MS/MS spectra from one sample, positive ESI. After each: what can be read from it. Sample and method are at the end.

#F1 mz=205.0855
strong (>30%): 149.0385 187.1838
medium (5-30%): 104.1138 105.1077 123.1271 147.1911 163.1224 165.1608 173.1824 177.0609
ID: Tentative composition C12H13O3+. Eluted at 704 s.

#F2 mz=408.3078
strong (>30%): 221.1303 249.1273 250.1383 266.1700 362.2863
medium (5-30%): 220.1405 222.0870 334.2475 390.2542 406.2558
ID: Ion formula C22H43NNaO4+; adduct and structure open. Another ion of the same compound would help confirm this. Some main peaks are unassigned, so the spectrum may be mixed. Eluted at 587 s.

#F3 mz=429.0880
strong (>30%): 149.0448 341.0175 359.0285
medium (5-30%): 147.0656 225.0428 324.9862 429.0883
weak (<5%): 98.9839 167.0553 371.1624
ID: Reads as siloxane background ion. Estimated probability 0.95. Eluted at 618 s.

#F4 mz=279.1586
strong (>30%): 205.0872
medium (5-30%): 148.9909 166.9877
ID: Ion formula C16H23O4+; adduct and structure open. A better scan would help confirm this. Eluted at 703 s.

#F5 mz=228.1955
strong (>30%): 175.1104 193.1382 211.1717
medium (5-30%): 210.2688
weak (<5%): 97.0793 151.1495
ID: Ion formula C13H26NO2+; adduct and structure open. A better scan would help confirm this. Some main peaks are unassigned, so the spectrum may be mixed. Eluted at 584 s.

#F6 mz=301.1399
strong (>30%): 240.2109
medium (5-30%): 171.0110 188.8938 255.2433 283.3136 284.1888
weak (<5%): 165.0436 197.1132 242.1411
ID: Ion formula C16H22NaO4+; adduct and structure open. A better scan would help confirm this. Eluted at 706 s.

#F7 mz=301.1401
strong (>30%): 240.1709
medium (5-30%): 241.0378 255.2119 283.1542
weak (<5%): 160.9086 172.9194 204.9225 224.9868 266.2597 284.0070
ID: Ion formula C16H22NaO4+; adduct and structure open. Another ion of the same compound would help confirm this. Eluted at 615 s.

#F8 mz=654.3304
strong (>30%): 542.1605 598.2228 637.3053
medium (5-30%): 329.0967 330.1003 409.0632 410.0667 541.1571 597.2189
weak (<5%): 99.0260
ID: Tentative composition C33H54NO8P2+. This spectrum alone may not be enough to confirm it. Some main peaks are unassigned, so the spectrum may be mixed. Eluted at 577 s.

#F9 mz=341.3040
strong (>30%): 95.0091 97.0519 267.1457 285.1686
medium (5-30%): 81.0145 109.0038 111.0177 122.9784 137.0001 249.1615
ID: Tentative composition C21H41O3+. A better scan would help confirm this. Some main peaks are unassigned, so the spectrum may be mixed. Eluted at 707 s.

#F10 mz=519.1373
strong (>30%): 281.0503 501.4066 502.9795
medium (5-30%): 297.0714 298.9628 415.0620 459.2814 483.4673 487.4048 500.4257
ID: Reads as siloxane background ion. A better scan would help confirm this. Estimated probability 0.93. Eluted at 677 s.

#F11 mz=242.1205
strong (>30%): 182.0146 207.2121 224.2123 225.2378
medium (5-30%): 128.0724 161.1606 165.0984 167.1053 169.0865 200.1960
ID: Tentative composition C12H20NO2S+. A better scan would help confirm this. Some main peaks are unassigned, so the spectrum may be mixed. Eluted at 656 s.

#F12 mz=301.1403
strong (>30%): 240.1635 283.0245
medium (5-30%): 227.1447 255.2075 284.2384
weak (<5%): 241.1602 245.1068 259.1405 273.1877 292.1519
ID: Tentative composition C16H22NaO4+. Eluted at 593 s.

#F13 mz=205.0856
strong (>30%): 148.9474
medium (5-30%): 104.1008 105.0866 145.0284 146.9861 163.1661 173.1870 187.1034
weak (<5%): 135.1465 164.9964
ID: Tentative composition C12H13O3+. A better scan would help confirm this. Some main peaks are unassigned, so the spectrum may be mixed. Eluted at 626 s.

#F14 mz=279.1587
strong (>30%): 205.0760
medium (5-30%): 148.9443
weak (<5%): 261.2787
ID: Ion formula C16H23O4+; adduct and structure open. A better scan would help confirm this. Some main peaks are unassigned, so the spectrum may be mixed. Eluted at 669 s.

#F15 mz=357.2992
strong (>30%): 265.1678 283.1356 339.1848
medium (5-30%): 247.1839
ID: Ion formula C21H41O4+; adduct and structure open. A better scan would help confirm this. Some main peaks are unassigned, so the spectrum may be mixed. Eluted at 598 s.

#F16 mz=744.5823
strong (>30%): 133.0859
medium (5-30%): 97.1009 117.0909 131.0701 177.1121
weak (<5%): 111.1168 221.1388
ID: Tentatively CCCCCCCCCCCCCCCCOCCOCCOCCOCCOCCOCCOCCOCCOCCOCCOCCO or a related isomer (C38H78O12, [M+NH4]+). Class: Organooxygen compounds. Estimated probability 0.62. Eluted at 591 s.
Candidates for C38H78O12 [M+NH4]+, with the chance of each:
  CCCCCCCCCCCCCCCCOCCOCCOCCOCCOCCOCCOCCOCCOCCOCCOCCO, p=0.62
  none of these, p=0.38
Peak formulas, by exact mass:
  97.1009: C7H13+
  111.1168: C8H15+
  117.0909: C6H13O2+
  131.0701: C6H11O3+
  133.0859: C6H13O3+
  177.1121: C8H17O4+

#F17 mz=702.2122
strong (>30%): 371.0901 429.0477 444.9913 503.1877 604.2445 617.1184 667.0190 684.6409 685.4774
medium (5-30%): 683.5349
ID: Reads as siloxane background ion. A better scan would help confirm this. Estimated probability 0.93. Eluted at 719 s.

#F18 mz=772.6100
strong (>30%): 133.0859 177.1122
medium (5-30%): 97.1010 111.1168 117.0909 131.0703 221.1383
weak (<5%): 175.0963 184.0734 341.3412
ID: Tentatively CCCCCCCCCCCCCCCCCCOCCOCCOCCOCCOCCOCCOCCOCCOCCOCCOCCO or a related isomer (C40H82O12, [M+NH4]+). Class: Organooxygen compounds. Estimated probability 0.59. Eluted at 710 s.
Candidates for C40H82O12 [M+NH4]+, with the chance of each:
  CCCCCCCCCCCCCCCCCCOCCOCCOCCOCCOCCOCCOCCOCCOCCOCCOCCO, p=0.59
  none of these, p=0.41
Peak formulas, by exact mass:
  97.1010: C7H13+
  111.1168: C8H15+
  117.0909: C6H13O2+
  131.0703: C6H11O3+
  133.0859: C6H13O3+
  177.1122: C8H17O4+
  221.1383: C10H21O5+
  341.3412: C22H45O2+

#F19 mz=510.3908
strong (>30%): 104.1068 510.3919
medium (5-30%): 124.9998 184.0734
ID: Probably LPC O-18:0, C26H56NO6P, as [M+H]+. Estimated probability 0.76. Eluted at 600 s.
Peak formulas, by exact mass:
  104.1068: C5H14NO+
  124.9998: C2H6O4P+
  184.0734: C5H15NO4P+
  510.3919: C26H57NO6P+ (precursor)

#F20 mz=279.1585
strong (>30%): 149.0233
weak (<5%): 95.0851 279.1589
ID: Tentatively Dibutyl phthalate, CCCCOC(=O)c1ccccc1C(=O)OCCCC or a related isomer (C16H22O4, [M+H]+). Class: Benzene and substituted derivatives. Estimated probability 0.52. Eluted at 621 s.
Candidates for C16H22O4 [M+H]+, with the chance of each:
  Dibutyl phthalate, CCCCOC(=O)c1ccccc1C(=O)OCCCC, p=0.52
  Diisobutyl phthalate, CC(C)COC(=O)c1ccccc1C(=O)OCC(C)C, p=0.07
  MEHP, CCCCC(CC)COC(=O)c1ccccc1C(=O)O, p=0.05
  none of these, p=0.36
Peak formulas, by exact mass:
  149.0233: C8H5O3+
  279.1589: C16H23O4+ (precursor)

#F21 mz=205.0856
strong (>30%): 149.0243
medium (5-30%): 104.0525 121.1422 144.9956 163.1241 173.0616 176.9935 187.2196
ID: Tentative composition C12H13O3+. A better scan would help confirm this. Eluted at 584 s.

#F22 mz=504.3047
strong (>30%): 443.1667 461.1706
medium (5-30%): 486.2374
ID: Ion formula C23H48NNaO7P+; adduct and structure open. A better scan would help confirm this. Some main peaks are unassigned, so the spectrum may be mixed. Eluted at 566 s.

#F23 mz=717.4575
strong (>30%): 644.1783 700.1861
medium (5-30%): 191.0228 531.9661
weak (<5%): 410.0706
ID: Tentative composition C42H61N4O6+. A better scan would help confirm this. Some main peaks are unassigned, so the spectrum may be mixed. Eluted at 632 s.

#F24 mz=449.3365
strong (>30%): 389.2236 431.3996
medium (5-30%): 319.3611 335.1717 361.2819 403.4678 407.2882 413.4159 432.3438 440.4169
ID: Tentative composition C26H45N2O4+. A better scan would help confirm this. Some main peaks are unassigned, so the spectrum may be mixed. Eluted at 692 s.

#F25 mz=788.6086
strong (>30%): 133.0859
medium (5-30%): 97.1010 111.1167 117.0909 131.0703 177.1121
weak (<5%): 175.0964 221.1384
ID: Tentatively CCCCCCCCCCCCCCCCOCCOCCOCCOCCOCCOCCOCCOCCOCCOCCOCCOCCO or a related isomer (C40H82O13, [M+NH4]+). Class: Organooxygen compounds. Estimated probability 0.58. Eluted at 580 s.
Candidates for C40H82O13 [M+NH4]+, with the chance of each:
  CCCCCCCCCCCCCCCCOCCOCCOCCOCCOCCOCCOCCOCCOCCOCCOCCOCCO, p=0.58
  CCCCCCCCC(CCCCCC)COCCOCCOCCOCCOCCOCCOCCOCCOCCOCCOCCOCCO, p=0.04
  none of these, p=0.38
Peak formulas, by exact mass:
  97.1010: C7H13+
  111.1167: C8H15+
  117.0909: C6H13O2+
  131.0703: C6H11O3+
  133.0859: C6H13O3+
  177.1121: C8H17O4+

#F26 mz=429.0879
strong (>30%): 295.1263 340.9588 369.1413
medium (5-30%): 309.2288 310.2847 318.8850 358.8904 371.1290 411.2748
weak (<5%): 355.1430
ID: Reads as siloxane background ion. A better scan would help confirm this. Estimated probability 0.93. Eluted at 574 s.

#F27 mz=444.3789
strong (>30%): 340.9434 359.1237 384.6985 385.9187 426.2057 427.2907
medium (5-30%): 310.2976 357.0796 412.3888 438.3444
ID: Tentative composition C24H50N3O4+. A better scan would help confirm this. Some main peaks are unassigned, so the spectrum may be mixed. Eluted at 583 s.

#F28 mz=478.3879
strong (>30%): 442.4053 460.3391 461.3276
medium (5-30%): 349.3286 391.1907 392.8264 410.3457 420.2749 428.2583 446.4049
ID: Tentative composition C29H52NO4+. A better scan would help confirm this. Some main peaks are unassigned, so the spectrum may be mixed. Eluted at 718 s.

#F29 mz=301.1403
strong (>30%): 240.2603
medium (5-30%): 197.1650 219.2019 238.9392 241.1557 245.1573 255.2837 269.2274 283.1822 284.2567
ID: Tentative composition C16H22NaO4+. Eluted at 681 s.

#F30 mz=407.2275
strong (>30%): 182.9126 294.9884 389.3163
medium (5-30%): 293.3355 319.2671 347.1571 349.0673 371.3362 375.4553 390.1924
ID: Ion formula C20H39O4S2+; adduct and structure open. A better scan would help confirm this. Some main peaks are unassigned, so the spectrum may be mixed. Eluted at 686 s.

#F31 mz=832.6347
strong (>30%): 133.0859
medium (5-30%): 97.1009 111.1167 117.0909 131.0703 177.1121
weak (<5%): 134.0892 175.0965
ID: Tentatively CCCCCCCCCCCCCCCCOCCOCCOCCOCCOCCOCCOCCOCCOCCOCCOCCOCCOCCO or a related isomer (C42H86O14, [M+NH4]+). Class: Organooxygen compounds. Estimated probability 0.56. Eluted at 572 s.
Candidates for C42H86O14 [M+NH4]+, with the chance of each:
  CCCCCCCCCCCCCCCCOCCOCCOCCOCCOCCOCCOCCOCCOCCOCCOCCOCCOCCO, p=0.56
  none of these, p=0.44
Peak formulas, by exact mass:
  97.1009: C7H13+
  111.1167: C8H15+
  117.0909: C6H13O2+
  131.0703: C6H11O3+
  133.0859: C6H13O3+
  177.1121: C8H17O4+

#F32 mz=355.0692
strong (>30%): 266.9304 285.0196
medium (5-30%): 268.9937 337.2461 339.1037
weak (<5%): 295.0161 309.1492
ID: Reads as siloxane background ion. A better scan would help confirm this. Estimated probability 0.93. Eluted at 670 s.

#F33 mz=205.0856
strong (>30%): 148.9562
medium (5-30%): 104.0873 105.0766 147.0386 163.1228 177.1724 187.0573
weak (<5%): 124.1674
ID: Tentative composition C12H13O3+. A better scan would help confirm this. Some main peaks are unassigned, so the spectrum may be mixed. Eluted at 659 s.

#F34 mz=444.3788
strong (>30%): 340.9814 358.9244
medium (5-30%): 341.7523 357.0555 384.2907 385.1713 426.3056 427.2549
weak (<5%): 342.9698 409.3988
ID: Reads as siloxane background ion. A better scan would help confirm this. Estimated probability 0.93. Eluted at 615 s.

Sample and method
MS platform: LTQ Velos ETD
Study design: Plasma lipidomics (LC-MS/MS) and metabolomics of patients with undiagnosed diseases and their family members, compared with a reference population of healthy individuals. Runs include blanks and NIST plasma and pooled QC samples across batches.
Method: LC-MS/MS lipidomics, positive mode
Run type: pooled QC
Study: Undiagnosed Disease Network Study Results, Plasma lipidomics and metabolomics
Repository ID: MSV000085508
